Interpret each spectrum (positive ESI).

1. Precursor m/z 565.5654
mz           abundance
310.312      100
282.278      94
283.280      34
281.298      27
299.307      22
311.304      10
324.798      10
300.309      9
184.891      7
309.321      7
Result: Ion formula C36H73N2O2+; adduct and structure open. A better scan would help confirm this. Observed at 535 s.

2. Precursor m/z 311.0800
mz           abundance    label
156.077      100          C6H10N3O2+ (piece *Nc1cc(OC)nc(OC)n1)
108.045      38           C6H6NO+
156.010      25           C4H4N4OS+•
311.081      22           C12H15N4O4S+ (precursor)
154.063      17           C8H10O3+•
173.058      16           C9H7N3O+•
245.103      15           C12H13N4O2+ (loss of H2O2S)
218.022      13           C6H8N3O4S+ (piece *S(=O)(=O)Nc1cc(OC)nc(OC)n1)
155.068      8
92.051       7
Result: [M+H]+ of C12H14N4O4S, probably Sulfadimethoxine, COc1cc(NS(=O)(=O)c2ccc(N)cc2)nc(OC)n1. Likely class: Benzene and substituted derivatives. (p = 0.77). Observed at 228 s.
Chance of each structure for C12H14N4O4S [M+H]+: 0.77 Sulfadimethoxine, COc1cc(NS(=O)(=O)c2ccc(N)cc2)nc(OC)n1; 0.09 sulphamoprine, COc1cc(OC)nc(NS(=O)(=O)c2ccc(N)cc2)n1; 0.05 Sulfadoxine, COc1ncnc(NS(=O)(=O)c2ccc(N)cc2)c1OC; 0.09 other

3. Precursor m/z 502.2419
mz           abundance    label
197.119      100          C14H15N+•
196.113      18
198.126      14
145.102      6            C11H13+
337.108      5
83.051       4
469.251      4
110.073      4
176.063      4
132.087      4
Result: Ion formula probably C27H36NO8+. A better scan would help confirm this. (p = 0.64). Observed at 250 s.

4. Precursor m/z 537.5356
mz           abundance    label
282.279      100          C18H36NO+
283.280      23
299.305      18           C18H39N2O+
281.293      16           C18H37N2+
300.310      7
Result: Tentatively N-[2-(hexadecanoylamino)ethyl]hexadecanamide, CCCCCCCCCCCCCCCC(=O)NCCNC(=O)CCCCCCCCCCCCCCC or a related isomer (C34H68N2O2, [M+H]+). Likely class: Fatty Acyls. (p = 0.68). Observed at 670 s.
Chance of each structure for C34H68N2O2 [M+H]+: 0.68 N-[2-(hexadecanoylamino)ethyl]hexadecanamide, CCCCCCCCCCCCCCCC(=O)NCCNC(=O)CCCCCCCCCCCCCCC; 0.32 other

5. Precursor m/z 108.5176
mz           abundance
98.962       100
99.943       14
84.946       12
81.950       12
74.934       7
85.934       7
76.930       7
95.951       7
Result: Reads as inorganic or metal-containing ion. A better scan would help confirm this. (p = 0.77). Observed at 732 s.

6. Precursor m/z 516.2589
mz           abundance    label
211.133      100          C12H19O3+
210.128      12           C15H16N+
211.098      11           C14H13NO+•
197.118      10           C11H17O3+
212.140      8
374.193      5
388.970      4
352.967      4
182.098      4
134.999      4
Result: Ion formula probably C28H38NO8+. (p = 0.53). Observed at 270 s.

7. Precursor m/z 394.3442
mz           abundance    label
394.346      100          C28H44N+ (precursor)
322.253      17           C23H32N+ (loss of C5H12)
134.096      12           C9H12N+
323.256      8
135.098      1
324.261      1
184.888      1
251.159      1
119.073      1
316.101      1
Result: [M+H]+ of C28H43N; probably DODPA, CC(C)(C)CC(C)(C)c1ccc(Nc2ccc(C(C)(C)CC(C)(C)C)cc2)cc1 or a near isomer. Likely class: Benzene and substituted derivatives. A better scan would help confirm this. (p = 0.70). Observed at 581 s.
Chance of each structure for C28H43N [M+H]+: 0.43 DODPA, CC(C)(C)CC(C)(C)c1ccc(Nc2ccc(C(C)(C)CC(C)(C)C)cc2)cc1; 0.09 CCCCCC(C)(C)c1ccc(Nc2ccc(C(C)(C)CCCCC)cc2)cc1; 0.03 CCCC(C)C(C)(C)c1ccc(Nc2ccc(C(C)(C)C(C)CCC)cc2)cc1; 0.45 other

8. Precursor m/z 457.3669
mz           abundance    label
175.147      100          C13H19+
133.102      79
135.115      71
189.164      68           C14H21+
121.102      66
147.117      66           C11H15+
95.085       65           C7H11+
203.179      58           C15H23+
161.134      57
107.086      56           C8H11+
Result: Likely formula C30H48O3 ([M+H]+, ion C30H49O3+). (p = 0.75). Observed at 390 s.

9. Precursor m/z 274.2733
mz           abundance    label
274.273      100          C16H36NO2+ (precursor)
256.263      23           C16H34NO+ (loss of H2O)
106.087      6
257.262      5
230.255      4
88.074       2
102.088      2
212.236      2            C14H30N+ (loss of C2H6O2)
133.077      1
89.074       1
Result: Ion formula C16H36NO2+; adduct and structure open. A better scan would help confirm this. (p = 0.97). Observed at 312 s.
Chance of each structure: 0.29 Palmitic acid, CCCCCCCCCCCCCCCC(=O)O as [M+NH4]+; 0.11 Lauryldiethanolamine, CCCCCCCCCCCCN(CCO)CCO as [M+H]+; 0.60 other

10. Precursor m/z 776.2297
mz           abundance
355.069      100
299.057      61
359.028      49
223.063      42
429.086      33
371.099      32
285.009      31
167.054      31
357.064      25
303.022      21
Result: Reads as siloxane background ion. (p = 0.95). Observed at 583 s.

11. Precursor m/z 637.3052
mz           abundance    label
581.241      100          C29H43O8P2+ (loss of C4H8)
337.020      71
525.178      65           C25H35O8P2+
393.086      61           C15H23O8P2+
637.299      28           C33H51O8P2+ (precursor)
582.245      26
526.185      15           C25H36O8P2+•
469.112      14
239.047      13
147.117      13           C11H15+
Result: Ion formula probably C33H51O8P2+. (p = 0.58). Observed at 488 s.
Chance of each structure for C33H50O8P2 [M+H]+: 0.47 CC(C)(C)c1ccc(OP2(=O)OCC3(CO2)COP(=O)(Oc2ccc(C(C)(C)C)cc2C(C)(C)C)OC3)c(C(C)(C)C)c1; 0.53 other

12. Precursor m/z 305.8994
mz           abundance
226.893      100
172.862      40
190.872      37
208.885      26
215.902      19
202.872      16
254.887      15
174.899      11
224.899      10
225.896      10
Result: Reads as inorganic or metal-containing ion. (p = 0.80). Observed at 738 s.

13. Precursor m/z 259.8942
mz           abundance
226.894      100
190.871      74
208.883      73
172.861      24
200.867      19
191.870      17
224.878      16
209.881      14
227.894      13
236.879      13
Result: Reads as inorganic or metal-containing ion. (p = 0.80). Observed at 734 s.

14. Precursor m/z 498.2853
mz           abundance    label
211.133      100          C12H19O3+
197.118      52           C11H17O3+
498.285      31           C24H45NNaO6S+ (precursor)
212.137      16
210.127      9
198.121      7
196.111      6            C14H14N+
Result: Ion formula probably C24H45NNaO6S+. This ion alone may not settle the call. (p = 0.57). Observed at 424 s.

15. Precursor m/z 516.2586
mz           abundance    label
211.133      100          C12H19O3+
197.119      18           C14H15N+•
211.094      13
212.139      13
210.124      10           C12H18O3+•
196.114      9
197.093      5
227.126      5            C12H19O4+
198.120      5
102.057      4
Result: Ion formula probably C28H38NO8+. A better scan would help confirm this. (p = 0.75). Observed at 261 s.

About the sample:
Organism or sample type: Mus musculus
Mass spectrometer: impact
Study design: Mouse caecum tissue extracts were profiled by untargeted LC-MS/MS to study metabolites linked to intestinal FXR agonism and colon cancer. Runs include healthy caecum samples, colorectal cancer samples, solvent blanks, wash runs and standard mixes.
Health: colorectal cancer
Method: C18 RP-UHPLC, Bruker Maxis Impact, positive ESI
Material: caecum tissue
Extract: methanol-water (1:1)
Study: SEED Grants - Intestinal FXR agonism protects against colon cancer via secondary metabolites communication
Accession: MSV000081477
